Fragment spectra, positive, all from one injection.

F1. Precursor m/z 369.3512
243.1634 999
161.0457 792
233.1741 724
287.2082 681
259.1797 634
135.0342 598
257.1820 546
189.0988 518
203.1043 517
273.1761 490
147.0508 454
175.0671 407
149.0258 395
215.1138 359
The ion is C27H45+. A better scan would help confirm this. Some main peaks are unassigned, so the spectrum may be mixed. Retention 25.0 min.

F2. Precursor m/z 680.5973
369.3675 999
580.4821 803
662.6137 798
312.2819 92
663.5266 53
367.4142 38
Best ion formula, uncertain: C45H78NO3+. Another ion of the same compound would help confirm this. Some main peaks are unassigned, so the spectrum may be mixed. Retention 25.1 min.

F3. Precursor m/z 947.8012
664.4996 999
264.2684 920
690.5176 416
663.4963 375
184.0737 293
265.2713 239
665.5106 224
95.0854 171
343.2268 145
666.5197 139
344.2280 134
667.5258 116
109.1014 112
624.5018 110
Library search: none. Formula: undetermined. Small ions: 109.1014 C8H13+, 95.0854 C7H11+. Retention 25.1 min.

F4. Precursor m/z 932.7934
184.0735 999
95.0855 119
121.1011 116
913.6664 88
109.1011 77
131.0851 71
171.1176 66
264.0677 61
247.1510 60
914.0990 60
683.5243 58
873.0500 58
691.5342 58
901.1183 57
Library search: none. Formula: undetermined. Small ions: 131.0851 C10H11+, 121.1011 C9H13+, 109.1011 C8H13+, 95.0855 C7H11+. Retention 25.1 min.

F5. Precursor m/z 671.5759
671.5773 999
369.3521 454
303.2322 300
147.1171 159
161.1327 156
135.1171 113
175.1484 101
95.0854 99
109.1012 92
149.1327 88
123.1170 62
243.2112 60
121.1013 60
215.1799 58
A weak lead: CE 20:5, C47H74O2, [M+H]+. Estimated probability 0.56. Retention 25.2 min.
Peaks:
- 671.5773 = C47H75O2+ precursor
- 369.3521 = C27H45+
- 303.2322 = C20H31O2+
- 243.2112 = C18H27+
- 215.1799 = C16H23+
- 175.1484 = C13H19+
- 161.1327 = C12H17+
- 149.1327 = C11H17+
- 147.1171 = C11H15+
- 135.1171 = C10H15+
- 123.1170 = C9H15+
- 121.1013 = C9H13+
- 109.1012 = C8H13+
- 95.0854 = C7H11+

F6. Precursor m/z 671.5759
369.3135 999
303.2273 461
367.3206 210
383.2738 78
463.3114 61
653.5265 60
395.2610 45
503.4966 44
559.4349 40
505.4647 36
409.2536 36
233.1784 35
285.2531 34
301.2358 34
Best ion formula, uncertain: C47H75O2+. A better scan would help confirm this. Retention 25.2 min.

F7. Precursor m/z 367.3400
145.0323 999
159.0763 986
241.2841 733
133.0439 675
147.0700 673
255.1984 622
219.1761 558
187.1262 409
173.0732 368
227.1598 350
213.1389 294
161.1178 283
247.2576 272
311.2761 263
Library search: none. Formula: undetermined. Small ions: 161.1178 C8H17O3+, 159.0763 C6H11N2O3+. Retention 25.2 min.

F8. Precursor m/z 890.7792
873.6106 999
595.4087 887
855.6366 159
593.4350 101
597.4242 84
Best ion formula, uncertain: C55H104NO7+. Another ion of the same compound would help confirm this. Some main peaks are unassigned, so the spectrum may be mixed. Retention 25.2 min.

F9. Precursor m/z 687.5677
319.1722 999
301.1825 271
Best ion formula, uncertain: C45H76NaO3+. A better scan would help confirm this. Retention 25.2 min.

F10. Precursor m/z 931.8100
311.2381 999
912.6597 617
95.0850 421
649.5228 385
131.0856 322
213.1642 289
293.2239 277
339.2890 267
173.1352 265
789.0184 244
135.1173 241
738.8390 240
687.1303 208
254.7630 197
Best ion formula, uncertain: C62H107O5+. Retention 25.3 min.

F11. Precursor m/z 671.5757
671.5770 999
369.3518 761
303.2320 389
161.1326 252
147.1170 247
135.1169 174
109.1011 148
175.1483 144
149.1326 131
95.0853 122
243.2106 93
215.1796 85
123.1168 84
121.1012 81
A weak lead: CE 20:5, C47H74O2, [M+H]+. Estimated probability 0.56. Retention 25.3 min.
Peaks:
- 671.5770 = C47H75O2+ precursor
- 369.3518 = C27H45+
- 303.2320 = C20H31O2+
- 243.2106 = C18H27+
- 215.1796 = C16H23+
- 175.1483 = C13H19+
- 161.1326 = C12H17+
- 149.1326 = C11H17+
- 147.1170 = C11H15+
- 135.1169 = C10H15+
- 123.1168 = C9H15+
- 121.1012 = C9H13+
- 109.1011 = C8H13+
- 95.0853 = C7H11+

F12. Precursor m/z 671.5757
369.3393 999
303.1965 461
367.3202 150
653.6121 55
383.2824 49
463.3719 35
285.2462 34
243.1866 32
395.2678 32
Best ion formula, uncertain: C47H75O2+. A better scan would help confirm this. Some main peaks are unassigned, so the spectrum may be mixed. Retention 25.3 min.

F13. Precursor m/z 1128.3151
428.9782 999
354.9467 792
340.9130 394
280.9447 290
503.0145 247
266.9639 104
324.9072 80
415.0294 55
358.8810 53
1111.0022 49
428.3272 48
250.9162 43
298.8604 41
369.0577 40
Likely siloxane background ion. A better scan would help confirm this. Estimated probability 0.93. Retention 25.3 min.

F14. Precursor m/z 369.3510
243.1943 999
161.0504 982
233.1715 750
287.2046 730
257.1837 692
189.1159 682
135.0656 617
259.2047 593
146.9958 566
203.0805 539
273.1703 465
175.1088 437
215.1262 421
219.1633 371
The ion is C27H45+. A better scan would help confirm this. Some main peaks are unassigned, so the spectrum may be mixed. Retention 25.4 min.

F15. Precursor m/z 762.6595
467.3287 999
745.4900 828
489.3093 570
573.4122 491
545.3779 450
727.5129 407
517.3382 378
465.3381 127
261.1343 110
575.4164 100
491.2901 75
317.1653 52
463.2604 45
The ion is C47H88NO6+. A better scan would help confirm this. Some main peaks are unassigned, so the spectrum may be mixed. Retention 25.4 min.

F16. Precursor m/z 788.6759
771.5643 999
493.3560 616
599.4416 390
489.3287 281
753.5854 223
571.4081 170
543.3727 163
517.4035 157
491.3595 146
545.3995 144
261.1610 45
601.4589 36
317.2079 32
Best ion formula, uncertain: C49H90NO6+. A better scan would help confirm this. Some main peaks are unassigned, so the spectrum may be mixed. Retention 25.4 min.

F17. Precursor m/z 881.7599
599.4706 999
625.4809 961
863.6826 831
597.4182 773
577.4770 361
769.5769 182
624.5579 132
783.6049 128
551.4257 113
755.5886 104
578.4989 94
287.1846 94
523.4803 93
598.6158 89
The ion is C57H101O6+. A better scan would help confirm this. Retention 25.4 min.

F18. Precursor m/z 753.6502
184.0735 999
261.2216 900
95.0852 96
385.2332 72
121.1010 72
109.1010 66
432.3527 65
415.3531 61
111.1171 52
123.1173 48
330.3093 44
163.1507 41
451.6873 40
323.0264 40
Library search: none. Formula: undetermined. Small ions: 121.1010 C9H13+, 111.1171 C8H15+, 109.1010 C8H13+, 95.0852 C7H11+. Retention 25.4 min.

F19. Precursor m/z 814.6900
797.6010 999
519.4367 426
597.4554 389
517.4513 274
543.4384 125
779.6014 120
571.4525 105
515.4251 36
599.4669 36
Best ion formula, uncertain: C51H92NO6+. Some main peaks are unassigned, so the spectrum may be mixed. Retention 25.5 min.

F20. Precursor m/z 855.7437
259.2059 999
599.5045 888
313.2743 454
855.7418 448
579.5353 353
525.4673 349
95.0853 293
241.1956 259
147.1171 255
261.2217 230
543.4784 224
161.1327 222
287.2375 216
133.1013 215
Best ion formula, uncertain: C55H99O6+. Retention 25.5 min.
Peaks:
- 855.7418 = C55H99O6+ precursor
- 599.5045 = C39H67O4+
- 579.5353 = C37H71O4+
- 543.4784 = C36H63O3+
- 525.4673 = C36H61O2+
- 313.2743 = C19H37O3+
- 287.2375 = C20H31O+
- 261.2217 = C18H29O+
- 259.2059 = C18H27O+
- 241.1956 = C18H25+
- 161.1327 = C12H17+
- 147.1171 = C11H15+
- 133.1013 = C10H13+
- 95.0853 = C7H11+

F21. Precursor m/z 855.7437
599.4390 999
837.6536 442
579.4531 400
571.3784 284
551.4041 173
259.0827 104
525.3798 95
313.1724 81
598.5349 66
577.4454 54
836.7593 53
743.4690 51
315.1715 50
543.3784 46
The ion is C55H99O6+. A better scan would help confirm this. Some main peaks are unassigned, so the spectrum may be mixed. Retention 25.5 min.

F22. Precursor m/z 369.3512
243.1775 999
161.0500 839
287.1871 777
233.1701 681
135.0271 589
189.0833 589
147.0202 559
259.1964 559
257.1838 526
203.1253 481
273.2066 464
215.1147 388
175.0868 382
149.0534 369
The ion is C27H45+. A better scan would help confirm this. Some main peaks are unassigned, so the spectrum may be mixed. Retention 25.5 min.

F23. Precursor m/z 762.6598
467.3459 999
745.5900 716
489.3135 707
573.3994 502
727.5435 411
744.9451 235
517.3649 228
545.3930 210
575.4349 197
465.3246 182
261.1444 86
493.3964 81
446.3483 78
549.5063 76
Best ion formula, uncertain: C47H88NO6+. Some main peaks are unassigned, so the spectrum may be mixed. Retention 25.5 min.

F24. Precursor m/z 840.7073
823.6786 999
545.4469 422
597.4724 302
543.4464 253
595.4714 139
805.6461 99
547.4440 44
Ion C53H94NO6+, likely [M+NH4]+ of C53H90O6; structure open. Estimated probability 0.84. Retention 25.6 min.
Peaks:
- 823.6786 = C53H91O6+ (loss of NH3)
- 595.4714 = C39H63O4+

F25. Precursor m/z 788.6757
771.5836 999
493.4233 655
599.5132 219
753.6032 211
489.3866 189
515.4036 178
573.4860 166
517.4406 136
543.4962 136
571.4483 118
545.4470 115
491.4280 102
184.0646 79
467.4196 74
Best ion formula, uncertain: C49H90NO6+. Some main peaks are unassigned, so the spectrum may be mixed. Retention 25.6 min.

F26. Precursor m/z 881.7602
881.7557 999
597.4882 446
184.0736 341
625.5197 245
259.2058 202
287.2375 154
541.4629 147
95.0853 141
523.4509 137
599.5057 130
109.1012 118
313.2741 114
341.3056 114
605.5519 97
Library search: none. Formula: undetermined. Small ions: 109.1012 C8H13+, 95.0853 C7H11+. Retention 25.6 min.

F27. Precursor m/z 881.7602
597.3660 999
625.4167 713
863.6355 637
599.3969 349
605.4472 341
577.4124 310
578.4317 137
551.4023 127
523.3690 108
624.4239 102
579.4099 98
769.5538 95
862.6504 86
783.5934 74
The ion is C57H101O6+. A better scan would help confirm this. Some main peaks are unassigned, so the spectrum may be mixed. Retention 25.6 min.

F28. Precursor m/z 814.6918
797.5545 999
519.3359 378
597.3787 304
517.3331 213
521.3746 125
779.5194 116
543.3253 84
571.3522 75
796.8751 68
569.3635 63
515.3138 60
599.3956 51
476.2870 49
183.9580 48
The ion is C51H92NO6+. A better scan would help confirm this. Some main peaks are unassigned, so the spectrum may be mixed. Retention 25.6 min.

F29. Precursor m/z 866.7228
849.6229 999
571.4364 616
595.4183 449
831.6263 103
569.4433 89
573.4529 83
The ion is C55H96NO6+. A better scan would help confirm this. Some main peaks are unassigned, so the spectrum may be mixed. Retention 25.7 min.

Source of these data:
Organism: Homo sapiens
Instrument: LTQ Velos ETD
This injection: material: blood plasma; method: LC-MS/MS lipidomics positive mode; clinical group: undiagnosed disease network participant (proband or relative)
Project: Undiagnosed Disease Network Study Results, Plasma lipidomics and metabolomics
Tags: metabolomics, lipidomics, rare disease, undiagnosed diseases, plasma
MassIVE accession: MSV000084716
